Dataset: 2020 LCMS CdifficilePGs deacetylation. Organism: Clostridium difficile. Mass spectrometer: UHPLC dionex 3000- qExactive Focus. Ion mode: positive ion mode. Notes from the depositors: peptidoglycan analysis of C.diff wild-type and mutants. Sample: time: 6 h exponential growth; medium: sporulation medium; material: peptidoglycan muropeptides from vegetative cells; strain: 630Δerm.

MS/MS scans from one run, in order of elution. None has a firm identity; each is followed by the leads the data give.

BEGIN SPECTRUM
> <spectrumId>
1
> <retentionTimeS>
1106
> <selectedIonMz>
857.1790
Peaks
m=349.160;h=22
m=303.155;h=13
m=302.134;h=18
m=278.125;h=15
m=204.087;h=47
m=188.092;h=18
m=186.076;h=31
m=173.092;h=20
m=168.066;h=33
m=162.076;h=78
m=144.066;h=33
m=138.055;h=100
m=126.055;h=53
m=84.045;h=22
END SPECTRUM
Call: Low-mass fragments fit 173.092 C7H13N2O3+, 168.066 C8H10NO3+, 144.066 C6H10NO3+, 138.055 C7H8NO2+, 126.055 C6H8NO2+, 84.045 C4H6NO+. Commonly read as 84.045 (glutamate or glutamine fragment), though other structures fit. No formula scored well. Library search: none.

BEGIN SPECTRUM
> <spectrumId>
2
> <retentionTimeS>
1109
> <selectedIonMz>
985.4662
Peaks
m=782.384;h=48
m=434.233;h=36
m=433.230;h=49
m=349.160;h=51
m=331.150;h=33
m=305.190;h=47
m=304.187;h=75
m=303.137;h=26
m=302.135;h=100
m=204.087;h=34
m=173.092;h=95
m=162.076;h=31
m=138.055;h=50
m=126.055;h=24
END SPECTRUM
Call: Low-mass fragments fit 173.092 C7H13N2O3+, 138.055 C7H8NO2+, 126.055 C6H8NO2+. No formula scored well. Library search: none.

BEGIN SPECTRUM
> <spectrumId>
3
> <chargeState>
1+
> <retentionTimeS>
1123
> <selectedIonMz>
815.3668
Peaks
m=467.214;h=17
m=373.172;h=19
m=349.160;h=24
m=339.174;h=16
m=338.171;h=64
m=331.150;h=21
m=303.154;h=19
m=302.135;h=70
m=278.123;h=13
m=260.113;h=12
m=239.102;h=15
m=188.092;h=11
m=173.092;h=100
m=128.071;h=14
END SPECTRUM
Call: Low-mass fragments fit 173.092 C7H13N2O3+, 128.071 C6H10NO2+. No formula scored well. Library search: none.

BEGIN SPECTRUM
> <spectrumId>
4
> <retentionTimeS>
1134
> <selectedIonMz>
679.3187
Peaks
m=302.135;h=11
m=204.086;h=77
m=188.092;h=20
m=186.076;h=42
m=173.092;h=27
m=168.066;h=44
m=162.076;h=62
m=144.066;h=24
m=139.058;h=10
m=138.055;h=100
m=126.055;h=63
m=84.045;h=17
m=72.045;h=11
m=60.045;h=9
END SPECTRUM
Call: Low-mass fragments fit 173.092 C7H13N2O3+, 168.066 C8H10NO3+, 144.066 C6H10NO3+, 138.055 C7H8NO2+, 126.055 C6H8NO2+, 84.045 C4H6NO+, 60.045 C2H6NO+. Commonly read as 84.045 (glutamate or glutamine fragment), though other structures fit. No formula scored well. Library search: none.

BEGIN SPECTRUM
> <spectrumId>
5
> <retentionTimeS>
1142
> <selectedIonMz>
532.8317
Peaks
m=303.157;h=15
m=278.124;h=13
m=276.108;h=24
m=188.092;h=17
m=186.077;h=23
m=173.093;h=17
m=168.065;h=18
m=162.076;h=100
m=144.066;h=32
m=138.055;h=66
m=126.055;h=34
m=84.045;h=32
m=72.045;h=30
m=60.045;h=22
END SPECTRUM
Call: Low-mass fragments fit 173.093 C7H13N2O3+, 144.066 C6H10NO3+, 138.055 C7H8NO2+, 126.055 C6H8NO2+, 84.045 C4H6NO+. Commonly read as 84.045 (glutamate or glutamine fragment), though other structures fit. No formula scored well. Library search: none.

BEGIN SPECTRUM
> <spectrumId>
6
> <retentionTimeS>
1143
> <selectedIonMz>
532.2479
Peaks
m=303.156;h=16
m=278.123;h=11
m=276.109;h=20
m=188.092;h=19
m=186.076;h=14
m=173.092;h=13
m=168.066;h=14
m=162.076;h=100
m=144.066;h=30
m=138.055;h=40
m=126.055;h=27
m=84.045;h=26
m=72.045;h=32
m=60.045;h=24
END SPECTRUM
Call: Low-mass fragments fit 173.092 C7H13N2O3+, 168.066 C8H10NO3+, 144.066 C6H10NO3+, 138.055 C7H8NO2+, 126.055 C6H8NO2+, 84.045 C4H6NO+, 72.045 C3H6NO+. Commonly read as 84.045 (glutamate or glutamine fragment), though other structures fit. No formula scored well. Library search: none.

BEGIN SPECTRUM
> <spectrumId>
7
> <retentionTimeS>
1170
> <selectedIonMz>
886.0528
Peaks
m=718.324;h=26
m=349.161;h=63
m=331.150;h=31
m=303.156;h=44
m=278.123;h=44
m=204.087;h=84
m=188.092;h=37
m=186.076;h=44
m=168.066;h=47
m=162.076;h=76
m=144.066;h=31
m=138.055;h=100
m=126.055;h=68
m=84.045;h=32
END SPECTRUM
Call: Low-mass fragments fit 168.066 C8H10NO3+, 144.066 C6H10NO3+, 138.055 C7H8NO2+, 126.055 C6H8NO2+, 84.045 C4H6NO+. Commonly read as 84.045 (glutamate or glutamine fragment), though other structures fit. No formula scored well. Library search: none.

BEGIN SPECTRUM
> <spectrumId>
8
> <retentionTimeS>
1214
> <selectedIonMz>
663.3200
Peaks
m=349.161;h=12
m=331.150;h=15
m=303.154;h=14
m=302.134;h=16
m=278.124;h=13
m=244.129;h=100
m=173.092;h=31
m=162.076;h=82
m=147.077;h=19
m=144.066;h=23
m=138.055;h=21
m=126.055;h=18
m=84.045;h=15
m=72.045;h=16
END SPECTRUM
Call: Low-mass fragments fit 173.092 C7H13N2O3+, 147.077 C5H11N2O3+, 144.066 C6H10NO3+, 138.055 C7H8NO2+, 126.055 C6H8NO2+, 84.045 C4H6NO+, 72.045 C3H6NO+. Commonly read as 84.045 (glutamate or glutamine fragment), though other structures fit. No formula scored well. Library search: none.

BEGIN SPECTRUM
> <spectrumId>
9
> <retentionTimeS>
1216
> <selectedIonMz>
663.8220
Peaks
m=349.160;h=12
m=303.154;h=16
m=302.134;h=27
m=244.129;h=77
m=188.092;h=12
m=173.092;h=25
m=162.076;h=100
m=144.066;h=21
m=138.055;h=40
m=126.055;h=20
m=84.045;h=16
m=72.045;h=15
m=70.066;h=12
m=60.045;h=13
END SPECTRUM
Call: Low-mass fragments fit 144.066 C6H10NO3+, 138.055 C7H8NO2+, 126.055 C6H8NO2+, 84.045 C4H6NO+, 72.045 C3H6NO+. Commonly read as 84.045 (glutamate or glutamine fragment), though other structures fit. No formula scored well. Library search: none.

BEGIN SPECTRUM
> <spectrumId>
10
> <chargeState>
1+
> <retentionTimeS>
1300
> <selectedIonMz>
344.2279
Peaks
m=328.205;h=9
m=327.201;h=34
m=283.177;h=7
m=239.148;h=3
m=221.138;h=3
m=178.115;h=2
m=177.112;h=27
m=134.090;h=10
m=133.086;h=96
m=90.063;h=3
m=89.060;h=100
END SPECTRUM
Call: Low-mass fragments fit 133.086 C6H13O3+, 89.060 C4H9O2+. Commonly read as 133.086 (polyethylene glycol unit), 89.060 (polyethylene glycol unit), though other structures fit. No formula scored well. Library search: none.

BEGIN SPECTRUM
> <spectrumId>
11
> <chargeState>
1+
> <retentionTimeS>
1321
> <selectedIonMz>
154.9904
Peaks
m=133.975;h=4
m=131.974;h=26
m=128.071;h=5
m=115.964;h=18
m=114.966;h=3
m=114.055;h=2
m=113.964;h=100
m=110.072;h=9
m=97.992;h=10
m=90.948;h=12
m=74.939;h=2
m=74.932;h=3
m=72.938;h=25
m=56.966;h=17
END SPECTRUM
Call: No formula scored well. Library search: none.

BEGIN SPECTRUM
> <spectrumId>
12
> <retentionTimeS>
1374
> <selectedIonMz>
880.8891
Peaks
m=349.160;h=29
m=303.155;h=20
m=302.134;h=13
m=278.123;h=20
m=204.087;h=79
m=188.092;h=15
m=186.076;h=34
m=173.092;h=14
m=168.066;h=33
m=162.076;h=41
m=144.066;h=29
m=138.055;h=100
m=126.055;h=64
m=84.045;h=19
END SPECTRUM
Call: Low-mass fragments fit 173.092 C7H13N2O3+, 168.066 C8H10NO3+, 144.066 C6H10NO3+, 138.055 C7H8NO2+, 126.055 C6H8NO2+, 84.045 C4H6NO+. Commonly read as 84.045 (glutamate or glutamine fragment), though other structures fit. No formula scored well. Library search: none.

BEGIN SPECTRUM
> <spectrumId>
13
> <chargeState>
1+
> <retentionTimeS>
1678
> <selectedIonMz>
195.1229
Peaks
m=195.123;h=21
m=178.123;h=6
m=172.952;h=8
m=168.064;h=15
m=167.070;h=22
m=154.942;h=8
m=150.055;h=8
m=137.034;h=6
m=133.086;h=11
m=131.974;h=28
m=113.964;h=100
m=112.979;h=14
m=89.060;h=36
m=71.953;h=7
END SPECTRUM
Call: Low-mass fragments fit 133.086 C6H13O3+, 89.060 C4H9O2+. Commonly read as 89.060 (polyethylene glycol unit), though other structures fit. No formula scored well. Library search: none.

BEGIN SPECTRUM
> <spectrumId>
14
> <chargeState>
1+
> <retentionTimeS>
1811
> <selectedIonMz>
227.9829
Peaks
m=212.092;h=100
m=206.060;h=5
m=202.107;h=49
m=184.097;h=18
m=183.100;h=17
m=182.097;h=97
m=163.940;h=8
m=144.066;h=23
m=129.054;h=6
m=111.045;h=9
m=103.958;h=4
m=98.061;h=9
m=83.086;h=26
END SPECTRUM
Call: No formula scored well. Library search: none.
